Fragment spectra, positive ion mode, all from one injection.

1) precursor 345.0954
345.098(100) precursor
343.117(24)
330.072(15)
284.066(15)
313.067(14) C17H13O6+ loss of CH4O
329.067(6)
312.061(6)
315.045(5) C16H11O7+ loss of C2H6
328.091(4)
285.071(4)
314.038(2)
331.065(2)
286.045(2)
298.708(2)
315.890(2)
342.792(2)
200.081(2)
243.865(2)
287.051(2) C15H11O6+ loss of C3H6O
228.123(2)
269.042(2) C15H9O5+ loss of C3H8O2
148.053(2)
306.090(1)
308.111(1)
260.905(1)
301.859(1)
340.102(1)
173.121(1)
ID: The ion is C18H17O7+. Likely class: Flavonoids. (p = 1.00). It comes off at 4.9 min.

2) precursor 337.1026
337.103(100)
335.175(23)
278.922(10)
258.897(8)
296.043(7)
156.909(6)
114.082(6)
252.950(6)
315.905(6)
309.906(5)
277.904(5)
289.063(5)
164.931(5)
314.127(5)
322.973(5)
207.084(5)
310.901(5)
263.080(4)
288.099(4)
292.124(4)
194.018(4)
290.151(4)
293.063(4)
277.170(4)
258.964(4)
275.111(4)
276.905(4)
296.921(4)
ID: Tentative composition C18H18NaO5+. Another ion of the same compound would help confirm this. It comes off at 5.1 min.

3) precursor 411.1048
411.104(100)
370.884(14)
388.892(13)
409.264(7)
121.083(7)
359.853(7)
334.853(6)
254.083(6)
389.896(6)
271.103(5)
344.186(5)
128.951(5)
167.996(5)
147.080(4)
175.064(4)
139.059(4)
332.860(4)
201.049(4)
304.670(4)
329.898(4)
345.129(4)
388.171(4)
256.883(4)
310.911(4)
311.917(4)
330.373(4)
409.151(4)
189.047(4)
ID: The ion is C20H20NaO8+. Another ion of the same compound would help confirm this. It comes off at 5.3 min.

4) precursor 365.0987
365.098(100) precursor
335.050(16) C17H12NaO6+ loss of C2H6
350.076(11)
336.062(2)
271.109(2)
349.159(2)
351.081(2)
352.201(2)
264.106(2)
349.011(2)
161.062(2)
181.098(2)
213.016(2)
160.037(2)
288.926(2)
337.898(2)
340.099(2)
339.357(2)
279.162(2)
332.388(2)
336.933(2)
342.777(2)
195.022(2)
321.914(2)
207.025(1) C8H8NaO5+ loss of C11H10O
259.858(1)
362.374(1)
234.182(1)
ID: Ion C19H18NaO6+, likely [M+Na]+ of C19H18O6; structure open. (p = 0.78). It comes off at 5.3 min.

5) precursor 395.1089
395.109(100) precursor
365.061(11) C18H14NaO7+ loss of C2H6
380.085(4)
366.062(2)
379.076(1) C19H16NaO7+ loss of CH4
ID: [M+Na]+ of C20H20O7; probably Tangeritin, COc1ccc(-c2cc(=O)c3c(OC)c(OC)c(OC)c(OC)c3o2)cc1 or a near isomer. Likely class: Flavonoids. (p = 0.77). It comes off at 4.8 min.
Structure candidates for C20H20O7 [M+Na]+, most likely first: Tangeritin, COc1ccc(-c2cc(=O)c3c(OC)c(OC)c(OC)c(OC)c3o2)cc1, p=0.43 | 5,6,7,8-tetramethoxy-2-(2-methoxyphenyl)chromen-4-one, COc1ccccc1-c1cc(=O)c2c(OC)c(OC)c(OC)c(OC)c2o1, p=0.05 | Sinensetin, COc1ccc(-c2cc(=O)c3c(OC)c(OC)c(OC)cc3o2)cc1OC, p=0.04 | other, p=0.48

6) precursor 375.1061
375.106(100) precursor
345.059(35) C17H13O8+ loss of C2H6
373.184(21)
187.096(11)
327.048(10) C17H11O7+ loss of C2H8O
360.084(9)
346.062(8)
197.009(7) C8H5O6+ loss of C11H14O2
330.035(6)
314.080(4)
111.044(4) C6H7O2+
342.072(3)
373.129(3)
328.052(3)
361.084(3)
129.052(2)
169.014(2) C7H5O5+
302.041(2)
317.063(2) C16H13O7+ loss of C3H6O
313.070(2) C17H13O6+ loss of C2H6O2
373.086(2)
169.086(2) C9H13O3+
188.099(1)
245.126(1)
151.035(1)
215.035(1)
299.054(1)
331.048(1)
ID: [M+H]+ of C19H18O8; a weak lead is Gardenin D, COc1ccc(-c2cc(=O)c3c(O)c(OC)c(OC)c(OC)c3o2)cc1O or something close to it. Likely class: Flavonoids. (p = 0.51). It comes off at 5.2 min.

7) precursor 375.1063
375.107(100) precursor
345.059(35) C17H13O8+ loss of C2H6
373.187(16)
330.038(7)
327.047(7) C17H11O7+ loss of C2H8O
360.082(6)
373.125(6)
187.097(6)
129.053(5) C6H9O3+
346.062(4)
149.058(4) C9H9O2+
328.055(3)
299.052(3) C16H11O6+ loss of C3H8O2
314.077(3)
302.038(3)
361.082(3)
101.059(2) C5H9O2+
317.052(2)
331.076(2) C17H15O7+ loss of C2H4O
344.047(2)
227.047(2)
151.039(2) C8H7O3+
346.840(2)
325.083(2)
341.065(2) C18H13O7+ loss of CH6O
228.141(2)
111.046(2)
187.072(2)
ID: [M+H]+ of C19H18O8; a weak lead is Gardenin D, COc1ccc(-c2cc(=O)c3c(O)c(OC)c(OC)c(OC)c3o2)cc1O or something close to it. Likely class: Flavonoids. (p = 0.51). It comes off at 5.2 min.

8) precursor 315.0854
315.085(100) precursor
282.052(17)
300.061(13)
149.059(10) C9H9O2+ loss of C8H6O4
254.054(9)
255.061(4) C15H11O4+ loss of C2H4O2
299.053(3) C16H11O6+ loss of CH4
270.050(3)
271.062(3)
136.014(3)
282.017(3)
283.053(2)
256.067(2)
257.043(2) C14H9O5+ loss of C3H6O
295.052(2)
147.043(2) C9H7O2+ loss of C8H8O4
272.100(2)
294.926(2)
226.055(1)
124.020(1)
141.072(1)
266.947(1)
202.981(1)
111.118(1)
151.104(1)
207.138(1)
312.944(1)
152.003(1)
ID: Ion C17H15O6+, likely [M+H]+ of C17H14O6; structure open. (p = 0.88). It comes off at 4.8 min.

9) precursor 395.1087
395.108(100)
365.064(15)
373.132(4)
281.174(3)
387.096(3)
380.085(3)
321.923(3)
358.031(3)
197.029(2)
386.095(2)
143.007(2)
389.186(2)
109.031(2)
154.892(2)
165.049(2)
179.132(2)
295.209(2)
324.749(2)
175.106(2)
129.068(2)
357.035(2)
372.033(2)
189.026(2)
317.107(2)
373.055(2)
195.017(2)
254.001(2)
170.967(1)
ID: Tentative composition C20H20NaO7+. It comes off at 4.9 min.

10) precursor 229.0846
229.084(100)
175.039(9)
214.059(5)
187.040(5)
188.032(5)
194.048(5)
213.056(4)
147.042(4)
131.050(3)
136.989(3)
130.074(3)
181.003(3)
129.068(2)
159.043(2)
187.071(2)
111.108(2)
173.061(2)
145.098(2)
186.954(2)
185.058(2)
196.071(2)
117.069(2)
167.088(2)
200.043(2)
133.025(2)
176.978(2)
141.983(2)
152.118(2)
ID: The ion is C14H13O3+. It comes off at 4.7 min.

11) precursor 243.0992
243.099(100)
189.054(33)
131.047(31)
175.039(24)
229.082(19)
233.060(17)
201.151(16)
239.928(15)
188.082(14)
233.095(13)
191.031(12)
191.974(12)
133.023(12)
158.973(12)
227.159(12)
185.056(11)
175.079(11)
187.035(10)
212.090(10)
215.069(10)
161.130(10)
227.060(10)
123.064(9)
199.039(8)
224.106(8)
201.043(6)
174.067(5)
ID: Tentative composition C15H15O3+. A better scan would help confirm this. It comes off at 4.6 min.

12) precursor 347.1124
347.113(100) precursor
197.042(80) C9H9O5+ loss of C9H10O2
177.050(18)
145.031(12)
136.013(10)
198.046(10)
167.043(9)
322.920(9)
191.108(8)
336.148(8)
330.123(7)
338.145(7)
184.921(7)
110.969(7)
137.017(7)
182.026(6)
230.075(6)
243.094(6)
291.901(6)
336.125(6)
301.089(6)
333.148(6)
163.070(6)
312.928(5)
134.996(5)
93.034(5) C6H5O+
237.945(5)
313.062(5)
ID: Tentative composition C18H19O7+. (p = 0.58). It comes off at 4.7 min.
Structure candidates for C18H18O7 [M+H]+, most likely first: 5,2'-Dihydroxy-7,8,6'-trimethoxyflavanone, COc1cc(O)c2c(c1OC)OC(c1c(O)cccc1OC)CC2=O, p=0.04 | COc1ccc(C2CC(=O)c3c(cc(OC)c(O)c3OC)O2)cc1O, p=0.03 | 3',5-Dihydroxy-4',6,7-trimethoxyflavanone, COc1ccc(C2CC(=O)c3c(cc(OC)c(OC)c3O)O2)cc1O, p=0.03 | other, p=0.90

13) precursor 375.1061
375.106(100) precursor
345.059(39) C17H13O8+ loss of C2H6
327.048(14) C17H11O7+ loss of C2H8O
360.082(10)
373.183(9)
330.036(5)
346.060(5)
187.096(4)
197.007(3) C8H5O6+ loss of C11H14O2
342.073(3)
302.037(3)
317.066(3) C16H13O7+ loss of C3H6O
169.012(2) C7H5O5+
215.017(2) C8H7O7+ loss of C11H12O
314.078(2)
343.075(1)
373.130(1)
361.093(1)
149.058(1)
299.055(1)
341.068(1)
198.010(1)
313.070(1)
328.052(1)
312.026(1)
169.078(1)
230.058(1)
245.133(1)
ID: [M+H]+ of C19H18O8; a weak lead is Gardenin D, COc1ccc(-c2cc(=O)c3c(O)c(OC)c(OC)c(OC)c3o2)cc1O or something close to it. Likely class: Flavonoids. (p = 0.51). It comes off at 5.3 min.

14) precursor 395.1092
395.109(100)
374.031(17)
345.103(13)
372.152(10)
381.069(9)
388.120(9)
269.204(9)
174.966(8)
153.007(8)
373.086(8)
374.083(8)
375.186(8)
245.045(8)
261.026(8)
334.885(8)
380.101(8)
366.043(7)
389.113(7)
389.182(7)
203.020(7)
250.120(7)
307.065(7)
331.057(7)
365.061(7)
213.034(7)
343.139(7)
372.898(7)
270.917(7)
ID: Tentative composition C20H20NaO7+. A better scan would help confirm this. It comes off at 4.9 min.

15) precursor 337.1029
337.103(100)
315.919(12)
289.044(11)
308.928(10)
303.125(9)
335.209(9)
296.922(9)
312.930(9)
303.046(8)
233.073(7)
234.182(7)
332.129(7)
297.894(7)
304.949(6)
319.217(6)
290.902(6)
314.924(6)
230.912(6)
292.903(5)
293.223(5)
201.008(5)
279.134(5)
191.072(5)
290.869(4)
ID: Tentative composition C18H18NaO5+. Another ion of the same compound would help confirm this. It comes off at 4.6 min.

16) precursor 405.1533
403.137(100)
241.068(97) C11H13O6+ loss of C10H12O2
405.154(85) precursor
211.023(34) C9H7O6+ loss of C12H18O2
373.091(19)
226.045(17)
183.030(13)
370.105(13)
387.109(9)
369.099(8)
327.085(7) C18H15O6+ loss of C3H10O2
191.069(7) C11H11O3+
345.105(5)
403.078(5)
165.009(5)
242.075(5)
341.100(5) C19H17O6+ loss of C2H8O2
357.062(5)
388.112(4)
208.031(4)
340.088(4)
193.013(3)
355.078(3)
330.071(3)
312.064(3)
375.064(3)
244.063(3)
313.079(3)
ID: Ion C21H25O8+, likely [M+H]+ of C21H24O8; structure open. (p = 0.94). It comes off at 5.1 min.
Structure candidates for C21H24O8 [M+H]+, most likely first: Citromitin, COc1ccc(C2CC(=O)c3c(OC)c(OC)c(OC)c(OC)c3O2)cc1OC, p=0.41 | COc1c(C)cc(C2CC(=O)c3c(OC)c(OC)c(OC)c(OC)c3O2)cc1O, p=0.05 | COc1ccc(C=CC(=O)c2c(O)c(OC)c(OC)c(OC)c2OC)cc1OC, p=0.05 | other, p=0.49

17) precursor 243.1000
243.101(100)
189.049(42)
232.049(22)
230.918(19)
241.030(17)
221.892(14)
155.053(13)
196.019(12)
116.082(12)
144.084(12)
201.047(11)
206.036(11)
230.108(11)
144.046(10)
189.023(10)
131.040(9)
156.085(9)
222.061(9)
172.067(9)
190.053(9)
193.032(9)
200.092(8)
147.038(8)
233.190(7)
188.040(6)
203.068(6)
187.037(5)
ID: The ion is C15H15O3+. A better scan would help confirm this. Some main peaks are unassigned, so the spectrum may be mixed. It comes off at 4.7 min.

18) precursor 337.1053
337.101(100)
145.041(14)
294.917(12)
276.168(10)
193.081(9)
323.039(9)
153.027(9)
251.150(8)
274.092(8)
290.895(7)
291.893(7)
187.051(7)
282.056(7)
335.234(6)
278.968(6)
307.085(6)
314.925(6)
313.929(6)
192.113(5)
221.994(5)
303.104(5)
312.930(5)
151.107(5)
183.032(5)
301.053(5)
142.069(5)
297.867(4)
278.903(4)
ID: The ion is C18H18NaO5+. Another ion of the same compound would help confirm this. It comes off at 4.6 min.

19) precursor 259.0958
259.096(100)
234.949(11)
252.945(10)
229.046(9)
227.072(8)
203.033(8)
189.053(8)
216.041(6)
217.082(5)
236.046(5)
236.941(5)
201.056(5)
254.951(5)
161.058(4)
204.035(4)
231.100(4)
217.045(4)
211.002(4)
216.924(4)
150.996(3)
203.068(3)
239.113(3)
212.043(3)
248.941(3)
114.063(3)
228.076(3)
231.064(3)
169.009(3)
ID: Tentative composition C15H15O4+. It comes off at 4.9 min.

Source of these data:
Source: Citrus sinensis
Mass spectrometer: maXis 4G
Study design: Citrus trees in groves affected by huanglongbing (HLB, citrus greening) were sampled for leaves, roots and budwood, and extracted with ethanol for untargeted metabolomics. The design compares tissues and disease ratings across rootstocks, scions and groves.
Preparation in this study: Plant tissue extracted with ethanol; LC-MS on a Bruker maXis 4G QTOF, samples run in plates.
Hlb disease rating: 5
Strain: Valencia
Material: Budwood
Genotype: rootstock: Swingle
Title: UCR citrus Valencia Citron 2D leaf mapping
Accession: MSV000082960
